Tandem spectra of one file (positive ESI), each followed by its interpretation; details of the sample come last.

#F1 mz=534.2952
57.071	3
86.097	21	C5H12N+
104.107	100	C5H14NO+
119.086	8	C9H11+
223.051	3
377.090	3
433.153	23
475.222	19	C21H41KO7P+ (loss of C3H9N)
534.295	52	C24H50KNO7P+ (precursor)
Identity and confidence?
Probably LPC 16:0, C24H50NO7P, as [M+K]+. Confidence 0.75. RT 4.0 min.

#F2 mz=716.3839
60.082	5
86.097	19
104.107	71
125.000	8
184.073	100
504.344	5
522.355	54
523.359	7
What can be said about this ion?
By mass alone: 104.107 C5H14NO+, 86.097 C5H12N+. Possible markers: 104.107 (choline). RT 4.0 min.

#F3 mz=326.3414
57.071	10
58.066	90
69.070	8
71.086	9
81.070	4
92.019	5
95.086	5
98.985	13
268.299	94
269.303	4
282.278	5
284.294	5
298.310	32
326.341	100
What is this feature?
Ion formula probably C21H44NO+. RT 4.0 min.

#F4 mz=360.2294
57.071	15	C4H9+
71.086	42	C5H11+
85.102	27	C6H13+
89.060	37
155.025	34	C8H8ClO+
199.052	7
217.062	100	C10H14ClO3+ (loss of C9H21N)
281.166	5
360.229	9	C19H35ClNO3+ (precursor)
Which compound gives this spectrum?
Ion C19H35ClNO3+, likely [M+NH4]+ of C19H31ClO3; structure open. Confidence 0.78. RT 4.0 min.

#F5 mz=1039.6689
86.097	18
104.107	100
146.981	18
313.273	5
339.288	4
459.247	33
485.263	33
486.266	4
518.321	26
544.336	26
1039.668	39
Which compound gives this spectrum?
By mass alone: 104.107 C5H14NO+, 86.097 C5H12N+. Possible markers: 104.107 (choline), 86.097 (leucine or isoleucine immonium). RT 4.0 min.

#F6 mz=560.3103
86.097	22	C5H12N+
104.107	100	C5H14NO+
501.238	16	C23H43KO7P+ (loss of C3H9N)
560.310	50	C26H52KNO7P+ (precursor)
What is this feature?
Probably LPC 18:1, C26H52NO7P, as [M+K]+. Confidence 0.89. RT 4.1 min.

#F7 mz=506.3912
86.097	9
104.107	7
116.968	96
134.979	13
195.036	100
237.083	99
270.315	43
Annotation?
By mass alone: 104.107 C5H14NO+, 86.097 C5H12N+. RT 4.1 min.

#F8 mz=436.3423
58.066	94
71.086	3
81.070	10	C6H9+
82.066	13
98.097	16
99.092	100
100.096	4
140.143	20
149.023	24	C8H5O3+
155.154	3
184.074	4
229.002	4
376.259	6
Which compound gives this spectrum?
Ion formula probably C26H46NO4+. Class: Benzene and substituted derivatives. A better scan would help confirm this. Confidence 0.89. RT 4.1 min.

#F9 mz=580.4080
58.040	3
60.081	5	C3H10N+
86.097	22	C5H12N+
92.022	5
104.107	72	C5H14NO+
125.000	8	C2H6O4P+
184.073	100	C5H15NO4P+
504.342	7
522.355	72
523.358	9
Best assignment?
Ion formula probably C28H59N3O7P+. Class: Glycerophospholipids. Confidence 0.74. RT 4.1 min.

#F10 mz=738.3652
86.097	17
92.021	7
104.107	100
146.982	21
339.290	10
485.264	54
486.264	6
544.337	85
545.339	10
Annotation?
By mass alone: 104.107 C5H14NO+, 86.097 C5H12N+. Possible markers: 104.107 (choline), 86.097 (leucine or isoleucine immonium). RT 4.1 min.

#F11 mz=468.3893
57.071	24	C4H9+
71.086	26	C5H11+
85.102	20	C6H13+
89.060	100
92.023	4
133.086	33
177.111	11
257.247	8
283.174	10
451.362	71
468.390	12	C24H54NO7+ (precursor)
Best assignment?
[M+NH4]+ of C24H50O7; a weak lead is Hexaethylene glycol monododecyl ether, CCCCCCCCCCCCOCCOCCOCCOCCOCCOCCO or something close to it. Class: Organooxygen compounds. Confidence 0.65. RT 4.1 min.
Ranked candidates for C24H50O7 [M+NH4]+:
  Hexaethylene glycol monododecyl ether, CCCCCCCCCCCCOCCOCCOCCOCCOCCOCCO (65%)
  not listed (35%)

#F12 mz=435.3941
55.055	4
58.066	77	C3H8N+
81.070	9	C6H9+
82.066	10	C5H8N+
92.023	6
98.097	16	C6H12N+
99.092	96	C5H11N2+
140.143	22	C9H18N+
141.138	5	C8H17N2+
149.023	5
155.154	5	C9H19N2+
184.073	9
229.001	7
435.394	100	C27H51N2O2+ (precursor)
Identity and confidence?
Ion formula probably C27H51N2O2+. Confidence 0.82. RT 4.1 min.

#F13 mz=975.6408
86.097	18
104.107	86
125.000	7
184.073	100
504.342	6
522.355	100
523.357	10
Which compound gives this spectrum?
By mass alone: 104.107 C5H14NO+, 86.097 C5H12N+. Possible markers: 104.107 (choline). RT 4.1 min.

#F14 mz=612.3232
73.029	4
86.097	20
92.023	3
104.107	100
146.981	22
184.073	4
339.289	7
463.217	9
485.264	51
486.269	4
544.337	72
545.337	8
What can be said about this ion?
By mass alone: 104.107 C5H14NO+, 86.097 C5H12N+. Possible markers: 104.107 (choline). RT 4.1 min.

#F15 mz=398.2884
57.071	20	C4H9+
59.050	24	C3H7O+
71.086	38	C5H11+
85.102	26	C6H13+
92.022	7
95.086	7	C7H11+
109.101	12	C8H13+
117.055	100	C5H9O3+
121.065	8	C8H9O+
175.016	8
177.090	14
231.079	15
255.122	84
363.326	8
What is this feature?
Ion C22H40NO5+, likely [M+NH4]+ of C22H36O5; structure open. Confidence 0.85. RT 4.1 min.

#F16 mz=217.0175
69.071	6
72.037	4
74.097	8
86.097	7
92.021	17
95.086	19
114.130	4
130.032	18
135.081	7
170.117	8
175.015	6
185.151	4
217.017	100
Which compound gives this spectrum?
Unknown. RT 4.1 min.

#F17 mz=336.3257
55.055	27	C4H7+
67.055	58	C5H7+
69.071	74	C5H9+
81.070	93	C6H9+
83.050	72	C5H7O+
83.086	64	C6H11+
95.086	97	C7H11+
97.102	44	C7H13+
109.101	69	C8H13+
121.101	35	C9H13+
123.117	36	C9H15+
301.288	32
319.299	58	C22H39O+ (loss of NH3)
336.325	100	C22H42NO+ (precursor)
What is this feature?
A weak lead: FA 22:2 amide, C22H41NO, [M+H]+. Confidence 0.90. RT 4.1 min.

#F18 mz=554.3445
60.081	14	C3H10N+
86.097	67	C5H12N+
89.060	4
92.020	8
104.107	17	C5H14NO+
125.000	12	C2H6O4P+
139.015	38	C3H8O4P+
184.073	100	C5H15NO4P+
198.089	32	C6H17NO4P+
496.340	7	C24H51NO7P+ (loss of C2H2O2)
554.344	81	C26H53NO9P+ (precursor)
Which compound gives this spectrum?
Ion C26H53NO9P+, likely [M]+ of C26H53NO9P; structure open. Class: Glycerophospholipids. Confidence 0.90. RT 4.1 min.
Ranked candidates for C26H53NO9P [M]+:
  CCCCCCCCCCCCCCCC(=O)OCC(COP(=O)(OC)OCC[N+](C)(C)C)OC(=O)O (in silico) (15%)
  not listed (85%)

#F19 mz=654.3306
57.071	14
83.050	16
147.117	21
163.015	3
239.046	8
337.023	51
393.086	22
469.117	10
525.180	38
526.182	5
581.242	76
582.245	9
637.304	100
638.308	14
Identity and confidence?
Ion formula probably C33H54NO8P2+. RT 4.1 min.

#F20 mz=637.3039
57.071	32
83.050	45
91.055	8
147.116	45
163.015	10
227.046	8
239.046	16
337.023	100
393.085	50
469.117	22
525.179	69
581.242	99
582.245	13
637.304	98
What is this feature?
Ion formula probably C33H51O8P2+. RT 4.1 min.

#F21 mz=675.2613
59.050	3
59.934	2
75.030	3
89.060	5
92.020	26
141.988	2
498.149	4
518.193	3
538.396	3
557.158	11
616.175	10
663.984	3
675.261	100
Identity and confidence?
Ion formula probably C33H50KO8P2+. This ion alone may not settle the call. RT 4.2 min.

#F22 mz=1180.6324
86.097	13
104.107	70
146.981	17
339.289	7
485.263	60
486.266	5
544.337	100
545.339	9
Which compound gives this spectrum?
By mass alone: 104.107 C5H14NO+, 86.097 C5H12N+. Possible markers: 104.107 (choline). RT 4.2 min.

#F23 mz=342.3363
57.071	11	C4H9+
58.066	62	C3H8N+
67.055	5	C5H7+
71.086	12	C5H11+
81.070	4	C6H9+
83.086	4	C6H11+
92.023	10
95.086	5	C7H11+
97.101	3	C7H13+
109.101	3	C8H13+
268.299	52
283.263	23	C18H35O2+ (loss of C3H9N)
310.273	11
342.337	100	C21H44NO2+ (precursor)
Annotation?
Ion C21H44NO2+, likely [M+H]+ of C21H43NO2; structure open. Confidence 0.71. RT 4.2 min.

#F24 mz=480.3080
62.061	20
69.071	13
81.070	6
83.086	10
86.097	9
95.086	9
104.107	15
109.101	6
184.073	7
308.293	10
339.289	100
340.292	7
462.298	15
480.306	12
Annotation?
Ion formula C23H47NO7P+; adduct and structure open. RT 4.2 min.

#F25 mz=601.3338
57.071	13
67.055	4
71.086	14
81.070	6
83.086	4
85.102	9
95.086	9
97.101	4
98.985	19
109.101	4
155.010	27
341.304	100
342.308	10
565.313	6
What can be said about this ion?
Ion formula C27H54O12P+; adduct and structure open. RT 4.2 min.

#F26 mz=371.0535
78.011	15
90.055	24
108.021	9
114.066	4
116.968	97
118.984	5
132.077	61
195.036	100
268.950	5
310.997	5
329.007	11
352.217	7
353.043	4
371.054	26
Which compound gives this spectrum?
Reads as metal adduct ion. A better scan would help confirm this. Confidence 0.76. RT 4.2 min.

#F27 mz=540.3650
60.082	9	C3H10N+
86.097	23	C5H12N+
104.107	100	C5H14NO+
125.000	14	C2H6O4P+
184.073	77	C5H15NO4P+
522.355	6	C26H53NO7P+ (loss of H2O)
540.365	52	C26H55NO8P+ (precursor)
Identity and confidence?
Ion C26H55NO8P+, likely [M+H]+ of C26H54NO8P; structure open. Class: Glycerophospholipids. Confidence 0.95. RT 4.2 min.

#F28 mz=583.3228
57.071	23	C4H9+
71.086	21	C5H11+
81.070	11	C6H9+
83.086	10	C6H11+
85.102	13	C6H13+
95.086	20	C7H11+
98.985	46	H4O4P+
109.102	10	C8H13+
155.010	100	C3H8O5P+
297.122	23
317.062	9
341.304	96
421.272	18	C21H42O6P+ (loss of C6H10O5)
565.314	10	C27H50O10P+ (loss of H2O)
What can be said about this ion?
Probably LPI 18:0, C27H53O12P, as [M+H-H2O]+. Confidence 0.83. RT 4.2 min.

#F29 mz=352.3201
67.055	56	C5H7+
69.071	24	C5H9+
71.086	17	C5H11+
81.070	78	C6H9+
83.086	17	C6H11+
90.055	100	C3H8NO2+
93.070	14	C7H9+
95.086	82	C7H11+
109.101	47	C8H13+
121.101	13	C9H13+
123.117	22	C9H15+
324.150	48
335.294	71
352.321	59	C22H42NO2+ (precursor)
What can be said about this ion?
Ion formula C22H42NO2+; adduct and structure open. Confidence 0.92. RT 4.2 min.

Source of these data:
Organism: Homo sapiens
Instrument: Q-Exactive MS
Study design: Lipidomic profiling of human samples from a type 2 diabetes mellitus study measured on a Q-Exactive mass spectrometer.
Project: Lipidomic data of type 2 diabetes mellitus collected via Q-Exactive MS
